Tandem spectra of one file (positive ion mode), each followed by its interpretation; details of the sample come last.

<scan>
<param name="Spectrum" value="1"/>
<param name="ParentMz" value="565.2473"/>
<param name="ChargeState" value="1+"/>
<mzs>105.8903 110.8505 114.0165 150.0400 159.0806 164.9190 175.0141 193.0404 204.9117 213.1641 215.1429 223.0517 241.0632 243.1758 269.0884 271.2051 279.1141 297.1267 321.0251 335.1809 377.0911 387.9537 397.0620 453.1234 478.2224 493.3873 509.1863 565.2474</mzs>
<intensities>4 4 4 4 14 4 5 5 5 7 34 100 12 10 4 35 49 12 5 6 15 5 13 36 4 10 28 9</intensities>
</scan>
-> Ion formula probably C29H43O7P2+. Confidence 0.58. Retention time: 2264 s.
Peak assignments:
565.2474 = precursor
509.1863 = C25H35O7P2+ loss of C4H8
453.1234 = C21H27O7P2+ loss of C8H16
377.0911 = C15H23O7P2+ loss of C14H20
335.1809 = C26H23+
297.1267 = C22H17O+
279.1141 = C15H20O3P+
271.2051 = C19H27O+
241.0632 = C11H14O4P+
223.0517 = C11H12O3P+
215.1429 = C15H19O+
213.1641 = C16H21+
159.0806 = C11H11O+

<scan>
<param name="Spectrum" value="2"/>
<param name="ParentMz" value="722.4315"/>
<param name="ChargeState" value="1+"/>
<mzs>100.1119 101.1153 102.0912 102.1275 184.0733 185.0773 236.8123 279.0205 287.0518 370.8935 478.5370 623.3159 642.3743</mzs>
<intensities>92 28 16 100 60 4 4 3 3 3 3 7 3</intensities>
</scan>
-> Fragments with one fitting formula: 102.1275 C6H16N+, 102.0912 C5H12NO+, 100.1119 C6H14N+. No confident formula. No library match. Retention time: 2234 s.

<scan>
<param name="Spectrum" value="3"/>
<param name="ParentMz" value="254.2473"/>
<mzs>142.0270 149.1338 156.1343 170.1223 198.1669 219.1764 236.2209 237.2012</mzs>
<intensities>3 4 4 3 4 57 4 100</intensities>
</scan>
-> The ion is C16H32NO+. This scan alone may not settle the call. Much of the strong signal is not assigned to this ion. Retention time: 2274 s.

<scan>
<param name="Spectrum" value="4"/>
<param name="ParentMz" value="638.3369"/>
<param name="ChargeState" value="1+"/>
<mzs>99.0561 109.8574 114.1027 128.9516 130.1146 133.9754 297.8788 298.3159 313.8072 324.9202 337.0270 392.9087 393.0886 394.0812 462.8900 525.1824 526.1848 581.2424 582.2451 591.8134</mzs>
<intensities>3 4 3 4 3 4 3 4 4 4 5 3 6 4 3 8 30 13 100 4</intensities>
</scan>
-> Ion formula probably C33H54NO7P2+. This ion alone may not settle the call. Much of the strong signal is not assigned to this ion. Retention time: 2262 s.

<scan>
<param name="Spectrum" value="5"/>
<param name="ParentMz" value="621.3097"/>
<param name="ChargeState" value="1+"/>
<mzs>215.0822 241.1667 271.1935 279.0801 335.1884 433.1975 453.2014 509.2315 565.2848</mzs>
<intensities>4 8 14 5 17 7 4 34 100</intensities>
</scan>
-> Ion C33H51O7P2+, likely [M+H]+ of C33H50O7P2; structure open. Likely class: Benzene and substituted derivatives. This scan alone may not settle the call. Confidence 0.89. Retention time: 2253 s.
Peak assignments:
565.2848 = C30H47O6P2+ loss of C3H4O
335.1884 = C16H33O3P2+
279.0801 = C21H11O+
Possible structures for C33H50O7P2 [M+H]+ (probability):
CC(C)(C)c1ccc(OP2OCC3(CO2)COP(=O)(Oc2ccc(C(C)(C)C)cc2C(C)(C)C)OC3)c(C(C)(C)C)c1, p=0.29
CC(C)(C)c1ccc(OP2(=O)OCC3(CO2)COP(=O)(c2ccc(C(C)(C)C)cc2C(C)(C)C)OC3)c(C(C)(C)C)c1 (in silico), p=0.03
none of these, p=0.68

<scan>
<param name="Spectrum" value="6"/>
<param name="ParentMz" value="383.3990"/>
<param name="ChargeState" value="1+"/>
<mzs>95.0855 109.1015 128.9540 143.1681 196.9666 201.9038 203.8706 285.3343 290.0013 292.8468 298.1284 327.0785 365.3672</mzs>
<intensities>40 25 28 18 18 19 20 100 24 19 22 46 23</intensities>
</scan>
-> Ion formula probably C24H51N2O+. This scan alone may not settle the call. Retention time: 2256 s.

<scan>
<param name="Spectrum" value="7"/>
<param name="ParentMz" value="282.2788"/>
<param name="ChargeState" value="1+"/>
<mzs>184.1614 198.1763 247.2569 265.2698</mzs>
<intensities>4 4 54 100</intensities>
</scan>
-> Ion formula probably C18H36NO+. This scan alone may not settle the call. Much of the strong signal is not assigned to this ion. Retention time: 2260 s.

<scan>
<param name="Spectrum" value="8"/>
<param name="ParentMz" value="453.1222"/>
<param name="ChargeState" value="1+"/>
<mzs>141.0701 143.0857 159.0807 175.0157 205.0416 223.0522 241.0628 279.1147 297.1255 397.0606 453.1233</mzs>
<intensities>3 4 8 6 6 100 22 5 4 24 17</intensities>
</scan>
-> Neutral losses: C4H8 to 397.0606. Candidate ion formulas, none certain: C21H27O7P2+ 0.30. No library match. Retention time: 2216 s.

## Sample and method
Sample origin: Homo sapiens
MS platform: LTQ Orbitrap Velos
Method: lipidomics, positive mode
Treatment: icMERS-CoV infection
Material: Calu-3 2B4 cells
Time: 24 hours
Project: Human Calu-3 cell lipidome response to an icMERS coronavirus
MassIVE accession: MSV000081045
